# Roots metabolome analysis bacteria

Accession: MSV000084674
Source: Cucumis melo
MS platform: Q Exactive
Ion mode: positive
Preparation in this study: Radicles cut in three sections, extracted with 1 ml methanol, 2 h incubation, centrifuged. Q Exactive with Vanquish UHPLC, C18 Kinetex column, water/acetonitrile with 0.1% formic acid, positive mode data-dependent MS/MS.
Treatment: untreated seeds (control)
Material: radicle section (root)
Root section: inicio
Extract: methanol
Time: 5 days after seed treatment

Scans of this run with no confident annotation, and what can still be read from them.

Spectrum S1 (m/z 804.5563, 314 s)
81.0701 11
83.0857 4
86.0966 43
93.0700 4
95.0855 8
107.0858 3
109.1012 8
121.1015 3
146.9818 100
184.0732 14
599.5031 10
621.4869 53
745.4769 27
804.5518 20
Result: Tentatively the lipid PC 36:4 (C44H80NO8P, [M+Na]+). A better scan would help confirm this.
Annotated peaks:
  81.0701 = C6H9+
  86.0966 = C5H12N+
  95.0855 = C7H11+
  109.1012 = C8H13+
  146.9818 = C2H5NaO4P+
  745.4769 = C41H71NaO8P+ loss of C3H9N
  804.5518 = C44H80NNaO8P+ precursor

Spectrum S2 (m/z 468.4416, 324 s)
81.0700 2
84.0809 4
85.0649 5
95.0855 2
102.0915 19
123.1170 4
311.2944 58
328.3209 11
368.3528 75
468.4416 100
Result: Likely CCCCCCCCCCCCCCCCCC(=O)OCCN1C(C)(C)CC(O)CC1(C)C or a close isomer (C29H57NO3, [M+H]+).
Candidates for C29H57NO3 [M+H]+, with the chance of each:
  CCCCCCCCCCCCCCCCCC(=O)OCCN1C(C)(C)CC(O)CC1(C)C: 0.71
  none of these: 0.29
Annotated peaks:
  84.0809 = C5H10N+
  85.0649 = C5H9O+
  102.0915 = C5H12NO+
  123.1170 = C9H15+
  311.2944 = C20H39O2+ loss of C9H19NO
  328.3209 = C20H42NO2+ loss of C9H16O
  368.3528 = C23H46NO2+ loss of C6H12O
  468.4416 = C29H58NO3+ precursor

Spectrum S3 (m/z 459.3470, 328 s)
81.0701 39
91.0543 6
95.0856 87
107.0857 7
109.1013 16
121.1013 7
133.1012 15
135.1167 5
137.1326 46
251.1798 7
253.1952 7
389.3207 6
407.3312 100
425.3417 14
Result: Composition C29H47O4+; not identified further.
Annotated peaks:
  81.0701 = C6H9+
  91.0543 = C7H7+
  95.0856 = C7H11+
  107.0857 = C8H11+
  109.1013 = C8H13+
  121.1013 = C9H13+
  133.1012 = C10H13+
  135.1167 = C10H15+
  137.1326 = C10H17+
  251.1798 = C19H23+
  253.1952 = C19H25+

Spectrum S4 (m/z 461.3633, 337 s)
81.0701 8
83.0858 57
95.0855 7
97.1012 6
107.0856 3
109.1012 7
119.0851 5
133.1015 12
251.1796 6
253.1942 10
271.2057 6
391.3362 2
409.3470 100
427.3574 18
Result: Composition C29H49O4+; not identified further.

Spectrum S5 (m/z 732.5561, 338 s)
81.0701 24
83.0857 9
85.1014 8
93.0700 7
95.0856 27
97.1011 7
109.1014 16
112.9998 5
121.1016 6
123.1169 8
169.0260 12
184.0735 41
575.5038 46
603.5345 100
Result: Composition C40H79NO8P+; not identified further. A better scan would help confirm this.
Annotated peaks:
  81.0701 = C6H9+
  83.0857 = C6H11+
  85.1014 = C6H13+
  93.0700 = C7H9+
  95.0856 = C7H11+
  97.1011 = C7H13+
  109.1014 = C8H13+
  112.9998 = CH6O4P+
  121.1016 = C9H13+
  123.1169 = C9H15+
  169.0260 = C4H10O5P+
  184.0735 = C5H15NO4P+
  575.5038 = C37H67O4+ loss of C3H12NO4P
  603.5345 = C39H71O4+ loss of CH8NO4P

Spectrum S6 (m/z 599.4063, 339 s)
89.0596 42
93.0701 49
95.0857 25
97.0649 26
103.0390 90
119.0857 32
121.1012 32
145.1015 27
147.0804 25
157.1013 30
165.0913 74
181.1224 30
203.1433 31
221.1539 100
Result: Fragments with one fitting formula: 157.1013 C12H13+, 145.1015 C11H13+, 121.1012 C9H13+, 119.0857 C9H11+, 103.0390 C4H7O3+, 97.0649 C6H9O+, 95.0857 C7H11+, 93.0701 C7H9+, 89.0596 C4H9O2+. Commonly read as 89.0596 (polyethylene glycol unit), though other structures fit.

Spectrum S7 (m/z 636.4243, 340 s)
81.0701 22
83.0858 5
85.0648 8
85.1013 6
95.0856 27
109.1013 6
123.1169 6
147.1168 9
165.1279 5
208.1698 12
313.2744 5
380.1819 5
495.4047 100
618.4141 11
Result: Tentatively the lipid PE 27:1;O (C32H62NO9P, [M+H]+).
Annotated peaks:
  81.0701 = C6H9+
  83.0858 = C6H11+
  85.0648 = C5H9O+
  85.1013 = C6H13+
  95.0856 = C7H11+
  109.1013 = C8H13+
  123.1169 = C9H15+
  147.1168 = C11H15+
  165.1279 = C11H17O+
  208.1698 = C13H22NO+
  313.2744 = C19H37O3+
  495.4047 = C30H55O5+ loss of C2H8NO4P
  618.4141 = C32H61NO8P+ loss of H2O

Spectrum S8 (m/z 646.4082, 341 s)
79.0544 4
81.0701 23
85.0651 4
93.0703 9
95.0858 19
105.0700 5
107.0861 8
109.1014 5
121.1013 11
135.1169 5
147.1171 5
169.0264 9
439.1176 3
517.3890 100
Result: Fragments with one fitting formula: 147.1171 C11H15+, 135.1169 C10H15+, 121.1013 C9H13+, 109.1014 C8H13+, 107.0861 C8H11+, 95.0858 C7H11+, 93.0703 C7H9+, 81.0701 C6H9+. Formula candidates: C33H61NO9P+ (91% of fragment height); C35H56N3O8+ (85% of fragment height).

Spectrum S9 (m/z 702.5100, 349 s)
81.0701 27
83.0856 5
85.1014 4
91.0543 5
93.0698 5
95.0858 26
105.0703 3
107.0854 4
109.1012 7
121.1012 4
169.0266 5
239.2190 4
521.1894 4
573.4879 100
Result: Tentatively CCC=CCC=CCC=CCCCCCCCC(=O)OC(COC(=O)CCCCCCCCCCCCCCC)COP(=O)(O)OC or a related isomer (C38H69O8P, [M+NH4]+).
Candidates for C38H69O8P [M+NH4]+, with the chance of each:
  CCC=CCC=CCC=CCCCCCCCC(=O)OC(COC(=O)CCCCCCCCCCCCCCC)COP(=O)(O)OC: 0.60
  CCC=CCC=CCC=CCCCCCCCC(=O)OCC(COP(=O)(O)OC)OC(=O)CCCCCCCCCCCCCCC (in silico): 0.04
  none of these: 0.36
Annotated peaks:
  81.0701 = C6H9+
  83.0856 = C6H11+
  91.0543 = C7H7+
  93.0698 = C7H9+
  95.0858 = C7H11+
  109.1012 = C8H13+
  121.1012 = C9H13+
  169.0266 = C4H10O5P+
  573.4879 = C37H65O4+ loss of CH8NO4P

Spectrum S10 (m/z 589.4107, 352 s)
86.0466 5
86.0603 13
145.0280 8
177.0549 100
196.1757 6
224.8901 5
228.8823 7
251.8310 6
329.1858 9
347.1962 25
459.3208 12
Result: Ion formula probably C35H57O7+.
Annotated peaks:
  145.0280 = C9H5O2+
  177.0549 = C10H9O3+

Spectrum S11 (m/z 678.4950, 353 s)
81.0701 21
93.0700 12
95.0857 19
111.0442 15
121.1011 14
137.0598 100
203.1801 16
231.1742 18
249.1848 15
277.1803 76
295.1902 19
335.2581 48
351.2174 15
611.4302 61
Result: Likely formula C39H64O8 ([M+NH4]+, ion C39H68NO8+).
Annotated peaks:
  81.0701 = C6H9+
  93.0700 = C7H9+
  95.0857 = C7H11+
  111.0442 = C6H7O2+
  121.1011 = C9H13+
  137.0598 = C8H9O2+
  203.1801 = C15H23+
  231.1742 = C16H23O+
  249.1848 = C16H25O2+
  277.1803 = C17H25O3+
  295.1902 = C17H27O4+
  335.2581 = C21H35O3+
  351.2174 = C20H31O5+
  611.4302 = C38H59O6+ loss of CH9NO2

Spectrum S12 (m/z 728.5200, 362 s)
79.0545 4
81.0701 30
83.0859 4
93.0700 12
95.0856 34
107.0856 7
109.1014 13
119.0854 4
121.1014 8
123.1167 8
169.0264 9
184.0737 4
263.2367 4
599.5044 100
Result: Likely formula C40H71O8P ([M+NH4]+, ion C40H75NO8P+). Likely class: Glycerophospholipids.
Candidates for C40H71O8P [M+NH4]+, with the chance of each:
  CCCCCC=CCC=CCCCCCCCC(=O)OCC(COP(=O)(O)OC)OC(=O)CCCCCCCC=CCC=CCCCCC: 0.30
  CCC=CCC=CCC=CCCCCCCCCCC(=O)OC(COC(=O)CCCCCCCC=CCCCCCC)COP(=O)(O)OC: 0.03
  none of these: 0.67
Annotated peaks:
  79.0545 = C6H7+
  81.0701 = C6H9+
  93.0700 = C7H9+
  95.0856 = C7H11+
  107.0856 = C8H11+
  109.1014 = C8H13+
  119.0854 = C9H11+
  121.1014 = C9H13+
  123.1167 = C9H15+
  169.0264 = C4H10O5P+
  184.0737 = C5H15NO4P+
  263.2367 = C18H31O+
  599.5044 = C39H67O4+ loss of CH8NO4P

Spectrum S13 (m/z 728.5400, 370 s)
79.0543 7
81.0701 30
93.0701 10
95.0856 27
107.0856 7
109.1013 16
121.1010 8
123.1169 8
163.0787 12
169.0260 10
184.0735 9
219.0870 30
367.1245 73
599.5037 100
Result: Fragments with one fitting formula: 123.1169 C9H15+, 121.1010 C9H13+, 109.1013 C8H13+, 107.0856 C8H11+, 95.0856 C7H11+, 93.0701 C7H9+, 81.0701 C6H9+, 79.0543 C6H7+.

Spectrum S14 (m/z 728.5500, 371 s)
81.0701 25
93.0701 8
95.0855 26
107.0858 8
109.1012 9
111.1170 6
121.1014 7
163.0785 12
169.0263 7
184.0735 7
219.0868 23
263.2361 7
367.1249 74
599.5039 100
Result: Fragments with one fitting formula: 121.1014 C9H13+, 111.1170 C8H15+, 109.1012 C8H13+, 107.0858 C8H11+, 95.0855 C7H11+, 93.0701 C7H9+, 81.0701 C6H9+.

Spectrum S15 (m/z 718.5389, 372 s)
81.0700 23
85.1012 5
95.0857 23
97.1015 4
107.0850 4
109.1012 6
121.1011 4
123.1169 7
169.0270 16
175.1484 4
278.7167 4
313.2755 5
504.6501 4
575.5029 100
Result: Tentatively 1-palmitoyl-2-linoleoyl-glycero-3-phosphoethanol, CCCCCC=CCC=CCCCCCCCC(=O)OC(COC(=O)CCCCCCCCCCCCCCC)COP(=O)(O)OCC or a related isomer (C39H73O8P, [M+NH4]+).
Candidates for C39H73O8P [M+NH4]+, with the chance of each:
  1-palmitoyl-2-linoleoyl-glycero-3-phosphoethanol, CCCCCC=CCC=CCCCCCCCC(=O)OC(COC(=O)CCCCCCCCCCCCCCC)COP(=O)(O)OCC: 0.65
  CCCCCC=CCC=CCCCCCCCC(=O)OCC(COP(=O)(O)OCC)OC(=O)CCCCCCCCCCCCCCC: 0.10
  CCCCCCCC=CCCCCCCCC(=O)OCC(COP(=O)(O)OCC)OC(=O)CCCCCCCC=CCCCCCCC: 0.03
  none of these: 0.22
Annotated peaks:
  81.0700 = C6H9+
  85.1012 = C6H13+
  95.0857 = C7H11+
  97.1015 = C7H13+
  109.1012 = C8H13+
  121.1011 = C9H13+
  123.1169 = C9H15+
  169.0270 = C4H10O5P+
  575.5029 = C37H67O4+ loss of C2H10NO4P

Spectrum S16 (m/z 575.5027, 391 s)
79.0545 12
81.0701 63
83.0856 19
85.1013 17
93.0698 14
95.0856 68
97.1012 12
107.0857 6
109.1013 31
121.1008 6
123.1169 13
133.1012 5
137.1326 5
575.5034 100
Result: Formula candidates: C37H67O4+ (97% of fragment height). If C37H67O4+: fragments: 137.1326 C10H17+, 133.1012 C10H13+, 123.1169 C9H15+, 121.1008 C9H13+, 109.1013 C8H13+, 107.0857 C8H11+, 97.1012 C7H13+, 95.0856 C7H11+, 93.0698 C7H9+, 85.1013 C6H13+, 83.0856 C6H11+, 81.0701 C6H9+, 79.0545 C6H7+.

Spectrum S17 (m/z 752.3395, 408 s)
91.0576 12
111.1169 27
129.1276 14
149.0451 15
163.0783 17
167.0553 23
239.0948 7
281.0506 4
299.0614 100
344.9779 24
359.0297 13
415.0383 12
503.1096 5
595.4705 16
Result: Reads as siloxane background ion.

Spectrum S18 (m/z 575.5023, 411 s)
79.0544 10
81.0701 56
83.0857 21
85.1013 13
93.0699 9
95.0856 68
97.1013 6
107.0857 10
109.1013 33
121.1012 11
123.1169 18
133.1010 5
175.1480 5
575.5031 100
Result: Ion formula probably C37H67O4+. The call may need more than this one scan.
Annotated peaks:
  79.0544 = C6H7+
  81.0701 = C6H9+
  83.0857 = C6H11+
  85.1013 = C6H13+
  93.0699 = C7H9+
  95.0856 = C7H11+
  97.1013 = C7H13+
  107.0857 = C8H11+
  109.1013 = C8H13+
  121.1012 = C9H13+
  123.1169 = C9H15+
  133.1010 = C10H13+
  175.1480 = C13H19+
  575.5031 = C37H67O4+ precursor

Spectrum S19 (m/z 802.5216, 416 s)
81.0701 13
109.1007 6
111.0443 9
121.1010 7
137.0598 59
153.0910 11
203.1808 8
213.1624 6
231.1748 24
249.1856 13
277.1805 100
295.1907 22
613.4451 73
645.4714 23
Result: Fragments with one fitting formula: 121.1010 C9H13+, 111.0443 C6H7O2+, 109.1007 C8H13+, 81.0701 C6H9+.

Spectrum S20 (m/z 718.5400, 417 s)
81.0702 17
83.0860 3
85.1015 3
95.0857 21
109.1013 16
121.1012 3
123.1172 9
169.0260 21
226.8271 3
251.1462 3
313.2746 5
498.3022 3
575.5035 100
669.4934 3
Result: Tentatively 1-palmitoyl-2-linoleoyl-glycero-3-phosphoethanol, CCCCCC=CCC=CCCCCCCCC(=O)OC(COC(=O)CCCCCCCCCCCCCCC)COP(=O)(O)OCC or a related isomer (C39H73O8P, [M+NH4]+).
Candidates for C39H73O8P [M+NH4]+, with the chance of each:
  1-palmitoyl-2-linoleoyl-glycero-3-phosphoethanol, CCCCCC=CCC=CCCCCCCCC(=O)OC(COC(=O)CCCCCCCCCCCCCCC)COP(=O)(O)OCC: 0.65
  CCCCCC=CCC=CCCCCCCCC(=O)OCC(COP(=O)(O)OCC)OC(=O)CCCCCCCCCCCCCCC: 0.10
  CCCCCCCC=CCCCCCCCC(=O)OCC(COP(=O)(O)OCC)OC(=O)CCCCCCCC=CCCCCCCC: 0.03
  none of these: 0.22
Annotated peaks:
  81.0702 = C6H9+
  95.0857 = C7H11+
  109.1013 = C8H13+
  123.1172 = C9H15+
  169.0260 = C4H10O5P+
  313.2746 = C19H37O3+
  575.5035 = C37H67O4+ loss of C2H10NO4P

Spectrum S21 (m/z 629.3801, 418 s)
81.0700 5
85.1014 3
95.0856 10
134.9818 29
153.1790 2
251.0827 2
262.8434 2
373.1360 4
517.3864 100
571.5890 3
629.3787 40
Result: Formula candidates: C31H59NaO9P+ (78% of fragment height). The first would be C31H59O9P as [M+Na]+. If C31H59NaO9P+: fragments: 517.3864 C30H54NaO5+, 134.9818 CH5NaO4P+, 95.0856 C7H11+, 81.0700 C6H9+.

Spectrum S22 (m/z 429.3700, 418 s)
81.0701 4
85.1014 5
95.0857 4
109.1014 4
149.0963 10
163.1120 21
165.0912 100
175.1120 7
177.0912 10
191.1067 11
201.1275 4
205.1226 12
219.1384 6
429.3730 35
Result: Fragments with one fitting formula: 163.1120 C11H15O+, 149.0963 C10H13O+, 85.1014 C6H13+. Formula candidates: C24H49N2O4+ (94% of fragment height).

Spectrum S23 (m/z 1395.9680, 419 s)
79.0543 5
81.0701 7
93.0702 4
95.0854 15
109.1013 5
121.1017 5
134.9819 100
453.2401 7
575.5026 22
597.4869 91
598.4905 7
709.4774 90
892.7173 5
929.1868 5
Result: Composition C76H142NaO16P2+; not identified further. This ion alone may not settle the call. Much of the strong signal is not assigned to this ion.

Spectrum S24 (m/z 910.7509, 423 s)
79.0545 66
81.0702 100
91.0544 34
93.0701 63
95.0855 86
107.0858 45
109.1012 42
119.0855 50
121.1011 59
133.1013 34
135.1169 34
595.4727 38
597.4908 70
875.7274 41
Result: Likely formula C57H96O7 ([M+NH4]+, ion C57H100NO7+).
Annotated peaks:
  79.0545 = C6H7+
  81.0702 = C6H9+
  91.0544 = C7H7+
  93.0701 = C7H9+
  95.0855 = C7H11+
  107.0858 = C8H11+
  109.1012 = C8H13+
  119.0855 = C9H11+
  121.1011 = C9H13+
  133.1013 = C10H13+
  135.1169 = C10H15+
  595.4727 = C39H63O4+
  597.4908 = C39H65O4+

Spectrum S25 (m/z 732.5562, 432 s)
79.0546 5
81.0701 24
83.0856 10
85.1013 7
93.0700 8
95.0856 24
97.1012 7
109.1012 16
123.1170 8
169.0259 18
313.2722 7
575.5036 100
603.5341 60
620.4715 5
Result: Likely formula C40H75O8P ([M+NH4]+, ion C40H79NO8P+).
Candidates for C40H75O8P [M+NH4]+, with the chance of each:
  CCCCCC=CCC=CCCCCCCCC(=O)OC(COC(=O)CCCCCCCCCCCCCCC)COP(=O)(O)OCCC: 0.30
  CCCCCC=CCC=CCCCCCCCCCC(=O)OC(COC(=O)CCCCCCCCCCCCCCC)COP(=O)(O)OC: 0.15
  CCCCCCCCC=CCCCCCCCC(=O)OCC(COP(=O)(O)OC)OC(=O)CCCCCCCC=CCCCCCCCC: 0.12
  none of these: 0.43
Annotated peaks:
  79.0546 = C6H7+
  81.0701 = C6H9+
  83.0856 = C6H11+
  85.1013 = C6H13+
  93.0700 = C7H9+
  95.0856 = C7H11+
  97.1012 = C7H13+
  109.1012 = C8H13+
  123.1170 = C9H15+
  169.0259 = C4H10O5P+
  575.5036 = C37H67O4+ loss of C3H12NO4P
  603.5341 = C39H71O4+ loss of CH8NO4P

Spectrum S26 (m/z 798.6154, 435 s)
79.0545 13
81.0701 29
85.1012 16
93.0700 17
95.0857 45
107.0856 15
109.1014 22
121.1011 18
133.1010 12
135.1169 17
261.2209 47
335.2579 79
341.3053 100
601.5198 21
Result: Fragments with one fitting formula: 135.1169 C10H15+, 133.1010 C10H13+, 121.1011 C9H13+, 109.1014 C8H13+, 107.0856 C8H11+, 95.0857 C7H11+, 93.0700 C7H9+, 85.1012 C6H13+, 81.0701 C6H9+, 79.0545 C6H7+.

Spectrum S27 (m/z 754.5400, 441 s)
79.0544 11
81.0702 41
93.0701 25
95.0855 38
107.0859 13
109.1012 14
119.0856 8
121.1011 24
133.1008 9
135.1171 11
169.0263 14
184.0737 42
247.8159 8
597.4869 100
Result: Ion formula probably C42H77NO8P+.
Annotated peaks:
  79.0544 = C6H7+
  81.0702 = C6H9+
  93.0701 = C7H9+
  95.0855 = C7H11+
  107.0859 = C8H11+
  109.1012 = C8H13+
  119.0856 = C9H11+
  121.1011 = C9H13+
  133.1008 = C10H13+
  135.1171 = C10H15+
  169.0263 = C4H10O5P+
  184.0737 = C5H15NO4P+

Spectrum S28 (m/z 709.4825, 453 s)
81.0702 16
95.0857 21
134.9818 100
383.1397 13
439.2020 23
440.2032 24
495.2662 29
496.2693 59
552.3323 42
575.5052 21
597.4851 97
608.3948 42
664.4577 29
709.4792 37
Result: Likely formula C38H71O8P ([M+Na]+, ion C38H71NaO8P+). Likely class: Glycerophospholipids.
Candidates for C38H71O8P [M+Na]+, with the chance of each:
  CCCCCC=CCC=CCCCCCCCC(=O)OC(COC(=O)CCCCCCCCCCCCCCC)COP(=O)(O)OC: 0.30
  CCCC=CCC=CCCCCCCCC(=O)OC(COC(=O)CCCCCCCCCCCCCCCCC)COP(=O)(O)OC: 0.05
  CCCCCCC=CCC=CCCCCCCCC(=O)OC(COC(=O)CCCCCCCCCCCCCC)COP(=O)(O)OC: 0.05
  CCCCC=CCCCCCCCC(=O)OCC(COP(=O)(O)OC)OC(=O)CCCCCCCCCC=CCCCCCCCC: 0.04
  CCCCC=CCC=CCCCCCCCC(=O)OC(COC(=O)CCCCCCCCCCCCCCCC)COP(=O)(O)OC: 0.03
  none of these: 0.53
Annotated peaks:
  81.0702 = C6H9+
  95.0857 = C7H11+
  134.9818 = CH5NaO4P+
  575.5052 = C37H67O4+ loss of CH4NaO4P
  709.4792 = C38H71NaO8P+ precursor

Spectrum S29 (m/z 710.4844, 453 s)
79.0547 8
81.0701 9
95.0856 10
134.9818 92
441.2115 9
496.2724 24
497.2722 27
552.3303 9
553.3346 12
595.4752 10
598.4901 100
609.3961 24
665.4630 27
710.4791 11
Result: Ion formula probably C38H71NaO8P+. What was isolated is the M+1 isotope of that ion.
